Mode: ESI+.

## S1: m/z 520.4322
    145.0298/44
    177.0538/777 <C10H9O3+>
    178.0592/48
    195.0635/999 <C10H11O4+>
    196.0669/72
    503.4062/392 <C32H55O4+>
    504.4099/82
ID: Tentatively Docosyl trans-ferulate, CCCCCCCCCCCCCCCCCCCCCCOC(=O)C=Cc1ccc(O)c(OC)c1 or a related isomer (C32H54O4, [M+NH4]+). Likely class: Cinnamic acids and derivatives. Confidence 0.65. Retention time: 19.0 min.
Structure candidates for C32H54O4 [M+NH4]+, most likely first: Docosyl trans-ferulate, CCCCCCCCCCCCCCCCCCCCCCOC(=O)C=Cc1ccc(O)c(OC)c1 0.65 | something else 0.35

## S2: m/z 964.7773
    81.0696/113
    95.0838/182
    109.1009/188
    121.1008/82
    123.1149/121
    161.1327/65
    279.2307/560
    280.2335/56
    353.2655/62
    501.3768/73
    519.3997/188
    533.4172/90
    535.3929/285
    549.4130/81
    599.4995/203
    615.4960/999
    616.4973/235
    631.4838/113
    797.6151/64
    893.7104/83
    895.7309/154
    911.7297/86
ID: Small ions: 109.1009 C8H13+, 81.0696 C6H9+. Retention time: 19.0 min.

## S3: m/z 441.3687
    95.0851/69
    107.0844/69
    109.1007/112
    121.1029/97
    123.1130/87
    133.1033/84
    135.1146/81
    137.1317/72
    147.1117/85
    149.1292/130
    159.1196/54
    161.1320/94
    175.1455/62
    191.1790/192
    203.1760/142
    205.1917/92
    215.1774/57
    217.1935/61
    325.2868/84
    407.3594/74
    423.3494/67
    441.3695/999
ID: Composition C30H49O2+; not identified further. May be an in-source fragment. Retention time: 19.0 min.

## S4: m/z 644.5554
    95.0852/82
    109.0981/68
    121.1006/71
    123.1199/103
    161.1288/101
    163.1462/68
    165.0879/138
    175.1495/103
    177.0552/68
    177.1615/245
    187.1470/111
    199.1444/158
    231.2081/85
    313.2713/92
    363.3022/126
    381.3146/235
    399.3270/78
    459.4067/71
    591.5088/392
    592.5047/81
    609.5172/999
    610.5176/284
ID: Tentative formulas, best first: C41H74NO4+ (score 0.15, explains 50%). Mass differences fit H2O + NH3 to 609.5172. Small ions: 95.0852 C7H11+. Retention time: 19.0 min.

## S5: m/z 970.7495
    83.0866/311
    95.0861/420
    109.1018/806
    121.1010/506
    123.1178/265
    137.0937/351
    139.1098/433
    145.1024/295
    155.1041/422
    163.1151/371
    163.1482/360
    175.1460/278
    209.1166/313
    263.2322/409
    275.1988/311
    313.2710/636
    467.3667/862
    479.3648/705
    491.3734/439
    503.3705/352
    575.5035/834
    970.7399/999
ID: No annotation. Retention time: 18.9 min.

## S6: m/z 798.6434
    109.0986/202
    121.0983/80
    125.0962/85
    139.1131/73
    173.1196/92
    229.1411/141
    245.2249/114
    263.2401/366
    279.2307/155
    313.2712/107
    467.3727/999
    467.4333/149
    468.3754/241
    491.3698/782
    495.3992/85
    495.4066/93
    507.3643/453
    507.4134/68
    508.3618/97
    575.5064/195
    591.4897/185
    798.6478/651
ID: No annotation. Retention time: 18.9 min.

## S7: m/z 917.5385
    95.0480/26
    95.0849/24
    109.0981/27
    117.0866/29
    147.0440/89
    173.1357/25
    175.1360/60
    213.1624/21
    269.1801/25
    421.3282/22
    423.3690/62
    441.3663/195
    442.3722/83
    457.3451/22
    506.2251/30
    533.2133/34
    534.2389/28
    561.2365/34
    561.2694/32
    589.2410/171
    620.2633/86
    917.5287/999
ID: Small ions: 95.0849 C7H11+. Retention time: 19.0 min.

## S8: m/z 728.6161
    109.0996/124 <C8H13+>
    123.1155/110 <C9H15+>
    135.1153/69 <C10H15+>
    191.1768/110
    203.1778/129 <C15H23+>
    205.1930/108 <C15H25+>
    215.1774/89 <C16H23+>
    217.1927/79 <C16H25+>
    229.1928/311 <C17H25+>
    241.1928/108 <C18H25+>
    255.2085/81 <C19H27+>
    257.2233/69
    283.2385/71
    325.2852/427
    407.3631/999 <C30H47+>
    408.3675/170
    425.3745/522 <C30H49O+>
    426.3764/104
    441.3671/104
    515.4063/74 <C33H55O4+>
    693.5737/253 <C46H77O4+>
    694.5793/80
ID: Ion formula probably C46H82NO5+. This scan alone may not settle the call. Confidence 0.69. Retention time: 19.1 min.

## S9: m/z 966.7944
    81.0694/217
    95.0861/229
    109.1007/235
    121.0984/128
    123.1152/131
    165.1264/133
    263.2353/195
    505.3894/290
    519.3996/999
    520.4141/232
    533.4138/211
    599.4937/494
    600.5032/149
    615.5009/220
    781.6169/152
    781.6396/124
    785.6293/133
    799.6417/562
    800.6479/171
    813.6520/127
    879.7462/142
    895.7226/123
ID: Small ions: 165.1264 C11H17O+, 109.1007 C8H13+, 81.0694 C6H9+. Retention time: 18.9 min.

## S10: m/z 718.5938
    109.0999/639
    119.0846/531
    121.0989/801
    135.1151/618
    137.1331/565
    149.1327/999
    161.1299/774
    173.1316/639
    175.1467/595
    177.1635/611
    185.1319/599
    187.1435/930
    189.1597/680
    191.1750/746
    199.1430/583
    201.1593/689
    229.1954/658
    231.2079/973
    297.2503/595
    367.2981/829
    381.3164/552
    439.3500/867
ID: Ion formula probably C44H80NO6+. Some main peaks are unassigned, so the spectrum may be mixed. Retention time: 19.0 min.

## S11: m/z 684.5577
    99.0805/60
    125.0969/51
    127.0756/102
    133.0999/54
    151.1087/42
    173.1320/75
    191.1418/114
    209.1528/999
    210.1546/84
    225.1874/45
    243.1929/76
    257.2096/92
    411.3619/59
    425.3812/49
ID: Small ions: 173.1320 C13H17+, 133.0999 C10H13+, 99.0805 C6H11O+. Retention time: 18.9 min.

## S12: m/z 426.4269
    109.0992/136
    113.1304/136
    121.0957/126
    135.1156/152 <C10H15+>
    139.1100/149 <C9H15O+>
    149.1342/159
    153.1261/157 <C10H17O+>
    171.1372/128 <C10H19O2+>
    177.1612/162
    181.1578/150 <C12H21O+>
    185.1554/202
    191.1769/182
    199.1683/194 <C12H23O2+>
    213.1863/154
    269.2462/149 <C17H33O2+>
    297.2685/171
    311.2870/147
    373.3792/196 <C27H49+>
    391.3911/999 <C27H51O+>
    392.3968/125
    409.4027/816 <C27H53O2+>
    410.4036/194
ID: C27H56NO2+; most likely C27H52O2 as [M+NH4]+. No structure assigned. Confidence 0.81. Retention time: 18.9 min.

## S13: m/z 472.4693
    387.3917/61
    405.4043/273
    437.4308/999 <C29H57O2+>
    438.4329/195
ID: Ion formula probably C29H62NO3+. Confidence 0.81. Retention time: 19.0 min.
Structure candidates for C29H58O3 [M+NH4]+, most likely first: undecyl 12-hydroxyoctadecanoate, CCCCCCCCCCCOC(=O)CCCCCCCCCCC(O)CCCCCC 0.13 | 3-hydroxynonacosanoic acid, CCCCCCCCCCCCCCCCCCCCCCCCCCC(O)CC(=O)O 0.11 | methyl (5S)-5-hydroxyoctacosanoate, CCCCCCCCCCCCCCCCCCCCCCCC(O)CCCC(=O)OC 0.09 | methyl 3-hydroxy-2,4,6-trimethylpentacosanoate, CCCCCCCCCCCCCCCCCCCC(C)CC(C)C(O)C(C)C(=O)OC 0.06 | 22-hydroxynonacosanoic acid, CCCCCCCC(O)CCCCCCCCCCCCCCCCCCCCC(=O)O (in silico) 0.03 | something else 0.58

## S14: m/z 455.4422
    83.0857/62 <C6H11+>
    95.0858/56 <C7H11+>
    97.0995/97
    99.1178/60
    111.1168/55 <C8H15+>
    125.0936/59
    135.1168/79 <C10H15+>
    139.1112/51 <C9H15O+>
    149.1312/96
    163.1458/70
    177.1608/63
    195.1685/80
    199.1685/54 <C12H23O2+>
    227.1910/52
    241.2076/62
    255.2315/64
    297.2781/80 <C19H37O2+>
    387.3974/253 <C28H51+>
    405.4070/665 <C28H53O+>
    406.4098/139
    437.4311/999 <C29H57O2+>
    438.4313/159
ID: Ion formula probably C29H59O3+. Confidence 0.64. Retention time: 19.0 min.
Structure candidates for C29H58O3 [M+H]+, most likely first: methyl (5S)-5-hydroxyoctacosanoate, CCCCCCCCCCCCCCCCCCCCCCCC(O)CCCC(=O)OC 0.24 | methyl 27-hydroxyoctacosanoate, COC(=O)CCCCCCCCCCCCCCCCCCCCCCCCCC(C)O 0.05 | methyl 28-hydroxyoctacosanoate, COC(=O)CCCCCCCCCCCCCCCCCCCCCCCCCCCO 0.04 | something else 0.67

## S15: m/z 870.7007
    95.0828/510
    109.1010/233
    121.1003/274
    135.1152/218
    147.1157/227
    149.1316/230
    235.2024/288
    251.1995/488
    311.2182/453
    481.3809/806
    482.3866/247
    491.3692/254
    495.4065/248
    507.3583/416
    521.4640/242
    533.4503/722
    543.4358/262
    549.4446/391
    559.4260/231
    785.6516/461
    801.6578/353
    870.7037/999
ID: Small ions: 147.1157 C11H15+, 135.1152 C10H15+, 109.1010 C8H13+. Retention time: 19.0 min.

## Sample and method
Organism: Euphorbia abdelkuri
Instrument: maXis
Sample: material: whole plant, pooled specimens; method: LC-MS/MS reverse phase C18, ESI positive, qTOF maXis II; setting: botanical garden greenhouse; extract: ethyl acetate then acetonitrile
Dataset: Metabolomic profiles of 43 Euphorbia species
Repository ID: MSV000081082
